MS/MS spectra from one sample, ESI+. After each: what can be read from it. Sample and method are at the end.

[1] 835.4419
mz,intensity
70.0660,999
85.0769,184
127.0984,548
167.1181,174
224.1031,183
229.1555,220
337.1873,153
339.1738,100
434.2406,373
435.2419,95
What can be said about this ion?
Fragments with one fitting formula: 127.0984 C5H11N4+, 85.0769 C4H9N2+, 70.0660 C4H8N+. Formula: undetermined. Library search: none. Eluted at 576 s.

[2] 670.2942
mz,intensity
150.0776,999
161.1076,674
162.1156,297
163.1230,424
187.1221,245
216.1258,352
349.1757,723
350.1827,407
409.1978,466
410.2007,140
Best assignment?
Fragments with one fitting formula: 163.1230 C10H15N2+, 161.1076 C10H13N2+. Formula: undetermined. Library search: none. Eluted at 576 s.

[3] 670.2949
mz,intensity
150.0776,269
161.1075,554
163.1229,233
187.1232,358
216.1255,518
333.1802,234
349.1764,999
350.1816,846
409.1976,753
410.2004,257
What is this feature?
Fragments with one fitting formula: 163.1229 C10H15N2+, 161.1075 C10H13N2+. Formula: undetermined. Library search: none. Eluted at 568 s.

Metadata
Organism: Theonella swinhoei
MS platform: Q Exactive
Preparation in this study: Sponge extracts analysed by LC-MS on a Q Exactive; extraction phases and collision energy settings varied between runs.
Dataset: Theonella swinhoei (white chemotype)
